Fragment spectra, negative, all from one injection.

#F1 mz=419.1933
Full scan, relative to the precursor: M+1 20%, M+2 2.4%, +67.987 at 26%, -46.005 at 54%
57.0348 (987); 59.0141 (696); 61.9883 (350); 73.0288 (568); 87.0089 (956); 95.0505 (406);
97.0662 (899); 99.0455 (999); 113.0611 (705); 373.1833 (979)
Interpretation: Ion formula probably C19H31O10-. Retention time: 1.6 min. Energy setting: 28.

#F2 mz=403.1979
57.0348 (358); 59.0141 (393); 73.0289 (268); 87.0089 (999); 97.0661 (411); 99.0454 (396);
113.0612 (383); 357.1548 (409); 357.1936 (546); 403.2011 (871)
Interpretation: Small ions: 113.0612 C6H9O2-, 99.0454 C5H7O2-, 97.0661 C6H9O-, 87.0089 C3H3O3-, 59.0141 C2H3O2-. Tentative formulas, best first: C19H31O9-, score 0.93. The spectrum may be mixed. Retention time: 1.5 min. Energy setting: 28.

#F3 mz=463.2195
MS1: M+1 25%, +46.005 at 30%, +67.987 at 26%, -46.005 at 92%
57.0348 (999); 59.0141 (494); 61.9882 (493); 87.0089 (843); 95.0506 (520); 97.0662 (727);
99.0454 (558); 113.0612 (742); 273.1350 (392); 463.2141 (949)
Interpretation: Small ions: 113.0612 C6H9O2-, 99.0454 C5H7O2-, 97.0662 C6H9O-, 87.0089 C3H3O3-, 57.0348 C3H5O-. Tentative formulas, best first: C22H31N4O7-, score 0.19. Retention time: 1.6 min. Energy setting: 28.

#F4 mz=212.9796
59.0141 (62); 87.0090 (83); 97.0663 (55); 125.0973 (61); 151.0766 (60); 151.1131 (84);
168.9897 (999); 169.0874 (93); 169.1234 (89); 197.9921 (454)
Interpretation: Losses from the precursor: CO2 to 168.9897. [M-H]- of C4HF7O2, probably PFBA, O=C(O)C(F)(F)C(F)(F)C(F)(F)F. The spectrum may be mixed. Retention time: 1.5 min. Energy setting: 28.
Candidates for C4HF7O2 [M-H]-, with the chance of each: PFBA, O=C(O)C(F)(F)C(F)(F)C(F)(F)F: 71% | other: 29%

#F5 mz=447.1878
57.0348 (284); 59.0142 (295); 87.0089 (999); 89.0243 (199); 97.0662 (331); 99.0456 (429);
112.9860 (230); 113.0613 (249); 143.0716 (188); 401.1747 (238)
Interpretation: Ion formula probably C20H31O11-. The spectrum may be mixed. Retention time: 1.5 min. Energy setting: 28.

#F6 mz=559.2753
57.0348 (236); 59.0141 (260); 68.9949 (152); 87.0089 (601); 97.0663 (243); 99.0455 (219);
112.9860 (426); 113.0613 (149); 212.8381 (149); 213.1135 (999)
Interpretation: Small ions: 99.0455 C5H7O2-, 97.0663 C6H9O-, 87.0089 C3H3O3-, 59.0141 C2H3O2-, 57.0348 C3H5O-. The spectrum may be mixed. Retention time: 1.6 min. Energy setting: 28.

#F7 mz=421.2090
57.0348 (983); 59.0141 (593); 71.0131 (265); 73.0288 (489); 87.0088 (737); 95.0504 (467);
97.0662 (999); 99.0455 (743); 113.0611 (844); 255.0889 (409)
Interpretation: Ion formula probably C19H33O10-. This ion alone may not settle the call. The spectrum may be mixed. Retention time: 1.5 min. Energy setting: 28.

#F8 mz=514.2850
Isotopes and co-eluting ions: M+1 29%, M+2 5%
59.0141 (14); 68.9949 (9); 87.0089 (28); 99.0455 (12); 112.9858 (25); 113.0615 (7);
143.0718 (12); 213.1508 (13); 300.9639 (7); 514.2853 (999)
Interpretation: Small ions: 143.0718 C7H11O3-, 113.0615 C6H9O2-, 99.0455 C5H7O2-, 87.0089 C3H3O3-, 59.0141 C2H3O2-. Retention time: 1.5 min. Energy setting: 28.

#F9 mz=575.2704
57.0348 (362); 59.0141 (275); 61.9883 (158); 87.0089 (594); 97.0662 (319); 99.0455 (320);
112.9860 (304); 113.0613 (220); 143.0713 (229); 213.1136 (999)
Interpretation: Small ions: 99.0455 C5H7O2-, 97.0662 C6H9O-, 87.0089 C3H3O3-, 59.0141 C2H3O2-, 57.0348 C3H5O-. The spectrum may be mixed. Retention time: 1.6 min. Energy setting: 28.

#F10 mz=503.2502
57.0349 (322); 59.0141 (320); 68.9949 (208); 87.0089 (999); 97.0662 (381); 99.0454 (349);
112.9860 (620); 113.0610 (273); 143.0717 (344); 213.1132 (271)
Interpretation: Ion formula probably C24H39O11-. The spectrum may be mixed. Retention time: 1.5 min. Energy setting: 28.

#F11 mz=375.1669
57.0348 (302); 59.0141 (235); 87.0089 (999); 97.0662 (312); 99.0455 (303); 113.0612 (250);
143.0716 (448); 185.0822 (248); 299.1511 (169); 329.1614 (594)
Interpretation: Losses from the precursor: CH2O2 to 329.1614. Ion formula probably C17H27O9-. The spectrum may be mixed. Retention time: 1.6 min. Energy setting: 28.

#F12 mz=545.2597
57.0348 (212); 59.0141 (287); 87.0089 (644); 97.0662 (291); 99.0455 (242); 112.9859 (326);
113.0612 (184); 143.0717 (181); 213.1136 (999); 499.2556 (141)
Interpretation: Small ions: 99.0455 C5H7O2-, 97.0662 C6H9O-, 87.0089 C3H3O3-, 59.0141 C2H3O2-, 57.0348 C3H5O-. The spectrum may be mixed. Retention time: 1.6 min. Energy setting: 28.

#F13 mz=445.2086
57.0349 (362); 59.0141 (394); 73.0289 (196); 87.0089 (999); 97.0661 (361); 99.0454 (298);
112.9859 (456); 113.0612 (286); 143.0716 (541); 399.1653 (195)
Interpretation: Ion formula probably C21H33O10-. The spectrum may be mixed. Retention time: 1.5 min. Energy setting: 28.

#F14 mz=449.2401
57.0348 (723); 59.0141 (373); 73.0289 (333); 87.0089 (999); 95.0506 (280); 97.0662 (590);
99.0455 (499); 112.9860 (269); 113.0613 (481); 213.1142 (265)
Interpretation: Ion formula probably C21H37O10-. This spectrum alone may not be enough to confirm it. The spectrum may be mixed. Retention time: 1.5 min. Energy setting: 28.

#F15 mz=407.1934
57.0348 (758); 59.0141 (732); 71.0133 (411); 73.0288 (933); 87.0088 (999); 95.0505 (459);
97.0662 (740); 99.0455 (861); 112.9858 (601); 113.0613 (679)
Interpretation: Ion formula probably C18H31O10-. This spectrum alone may not be enough to confirm it. The spectrum may be mixed. Retention time: 1.5 min. Energy setting: 28.

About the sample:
Source: Mus musculus
Acquired on: Thermo Q Exactive HF hybrid Orbitrap
Study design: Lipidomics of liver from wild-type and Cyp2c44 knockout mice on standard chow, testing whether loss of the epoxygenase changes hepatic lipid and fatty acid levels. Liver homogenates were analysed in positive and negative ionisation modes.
Medium: standard chow diet
Material: liver
Dataset: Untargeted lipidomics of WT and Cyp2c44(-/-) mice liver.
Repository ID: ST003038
